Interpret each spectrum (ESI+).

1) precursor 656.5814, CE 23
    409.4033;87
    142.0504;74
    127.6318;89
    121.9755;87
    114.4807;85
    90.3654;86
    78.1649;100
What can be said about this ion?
Best ion formula, uncertain: C39H78NO6+. Some main peaks are unassigned, so the spectrum may be mixed. Eluted at 628 s.

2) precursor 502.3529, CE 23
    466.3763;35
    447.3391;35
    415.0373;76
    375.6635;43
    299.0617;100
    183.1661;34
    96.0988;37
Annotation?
Likely siloxane background ion. A better scan would help confirm this. (p = 0.93). Eluted at 630 s.

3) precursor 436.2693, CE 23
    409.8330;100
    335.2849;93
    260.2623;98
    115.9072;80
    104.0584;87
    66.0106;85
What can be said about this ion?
Best ion formula, uncertain: C24H38NO6+. A better scan would help confirm this. Some main peaks are unassigned, so the spectrum may be mixed. Eluted at 631 s.

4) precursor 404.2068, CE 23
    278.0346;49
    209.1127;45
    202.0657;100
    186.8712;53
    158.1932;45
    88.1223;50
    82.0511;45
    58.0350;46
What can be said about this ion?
Best ion formula, uncertain: C22H30NO6+. Some main peaks are unassigned, so the spectrum may be mixed. Eluted at 631 s.

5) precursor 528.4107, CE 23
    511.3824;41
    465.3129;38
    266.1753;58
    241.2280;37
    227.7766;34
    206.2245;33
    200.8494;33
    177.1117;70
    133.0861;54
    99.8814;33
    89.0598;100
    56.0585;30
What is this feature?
Best ion formula, uncertain: C26H58NO9+. (p = 0.79). Eluted at 631 s.
Peak formulas, by exact mass: 89.0598: C4H9O2+; 133.0861: C6H13O3+; 177.1117: C8H17O4+; 266.1753: C15H24NO3+; 511.3824: C26H55O9+

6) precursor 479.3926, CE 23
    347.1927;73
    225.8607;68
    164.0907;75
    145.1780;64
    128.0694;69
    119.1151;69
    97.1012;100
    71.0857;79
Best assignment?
Best ion formula, uncertain: C29H52NO4+. What was isolated is the M+1 isotope of that ion. The spectrum may be mixed. Eluted at 632 s.

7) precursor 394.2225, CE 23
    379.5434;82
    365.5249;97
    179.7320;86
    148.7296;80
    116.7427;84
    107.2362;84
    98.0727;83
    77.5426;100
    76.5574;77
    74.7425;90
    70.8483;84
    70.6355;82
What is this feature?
Best ion formula, uncertain: C21H32NO6+. This ion alone may not settle the call. Some main peaks are unassigned, so the spectrum may be mixed. Eluted at 632 s.

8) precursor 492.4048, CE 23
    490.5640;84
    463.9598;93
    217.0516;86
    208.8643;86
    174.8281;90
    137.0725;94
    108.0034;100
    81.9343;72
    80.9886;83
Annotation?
Best ion formula, uncertain: C30H54NO4+. A better scan would help confirm this. Some main peaks are unassigned, so the spectrum may be mixed. Eluted at 633 s.

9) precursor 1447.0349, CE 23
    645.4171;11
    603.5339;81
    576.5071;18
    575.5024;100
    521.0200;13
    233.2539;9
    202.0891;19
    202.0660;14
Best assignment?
Composition C79H150NO17P2+; not identified further. A better scan would help confirm this. Some main peaks are unassigned, so the spectrum may be mixed. Eluted at 634 s.

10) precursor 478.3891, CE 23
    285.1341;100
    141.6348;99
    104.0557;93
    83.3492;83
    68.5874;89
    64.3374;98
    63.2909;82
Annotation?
Best ion formula, uncertain: C29H52NO4+. A better scan would help confirm this. Some main peaks are unassigned, so the spectrum may be mixed. The spectrum may be mixed. Eluted at 635 s.

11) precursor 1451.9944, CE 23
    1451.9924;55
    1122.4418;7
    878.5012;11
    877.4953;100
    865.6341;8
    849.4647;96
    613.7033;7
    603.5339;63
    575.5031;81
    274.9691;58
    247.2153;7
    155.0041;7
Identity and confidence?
Best ion formula, uncertain: C79H146NaO17P2+. Some main peaks are unassigned, so the spectrum may be mixed. Eluted at 635 s.

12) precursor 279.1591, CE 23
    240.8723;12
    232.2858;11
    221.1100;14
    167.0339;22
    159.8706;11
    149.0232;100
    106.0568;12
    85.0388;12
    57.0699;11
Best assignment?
Tentatively Diisobutyl phthalate, CC(C)COC(=O)c1ccccc1C(=O)OCC(C)C or a related isomer (C16H22O4, [M+H]+). Class: Benzene and substituted derivatives. (p = 0.52). Eluted at 637 s.
Peak formulas, by exact mass: 57.0699: C4H9+; 149.0232: C8H5O3+; 167.0339: C8H7O4+
Possible structures for C16H22O4 [M+H]+ (probability): Diisobutyl phthalate, CC(C)COC(=O)c1ccccc1C(=O)OCC(C)C 0.52; Dibutyl phthalate, CCCCOC(=O)c1ccccc1C(=O)OCCCC 0.07; Octyl hydrogen phthalate, CCCCCCCCOC(=O)c1ccccc1C(=O)O 0.05; not listed 0.36

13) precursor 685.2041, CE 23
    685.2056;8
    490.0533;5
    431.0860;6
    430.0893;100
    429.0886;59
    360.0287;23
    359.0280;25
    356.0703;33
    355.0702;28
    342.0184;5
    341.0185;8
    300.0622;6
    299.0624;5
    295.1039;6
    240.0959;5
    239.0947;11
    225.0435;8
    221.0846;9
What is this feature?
Likely siloxane background ion. (p = 0.95). Eluted at 638 s.

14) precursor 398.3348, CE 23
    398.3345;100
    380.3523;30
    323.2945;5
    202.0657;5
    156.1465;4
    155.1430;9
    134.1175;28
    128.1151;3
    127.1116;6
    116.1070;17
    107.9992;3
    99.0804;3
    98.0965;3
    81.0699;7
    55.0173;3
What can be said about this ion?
Composition C24H45O4+; not identified further. What was isolated is the M+1 isotope of that ion. Eluted at 638 s.

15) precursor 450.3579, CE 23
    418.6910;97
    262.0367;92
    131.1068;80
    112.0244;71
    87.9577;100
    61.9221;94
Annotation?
Best ion formula, uncertain: C27H48NO4+. Some main peaks are unassigned, so the spectrum may be mixed. Eluted at 639 s.

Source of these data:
Sample origin: Homo sapiens
Mass spectrometer: Thermo Orbitrap Exploris 240
Preparation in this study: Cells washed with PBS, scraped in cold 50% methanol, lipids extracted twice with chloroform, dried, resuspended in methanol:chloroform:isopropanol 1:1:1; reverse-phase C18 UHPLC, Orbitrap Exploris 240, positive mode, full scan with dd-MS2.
Material: cultured fibroblast cells
Time: 48 hours post infection
Strain: HFF-hTERT fibroblasts
Treatment: mock infection
Sample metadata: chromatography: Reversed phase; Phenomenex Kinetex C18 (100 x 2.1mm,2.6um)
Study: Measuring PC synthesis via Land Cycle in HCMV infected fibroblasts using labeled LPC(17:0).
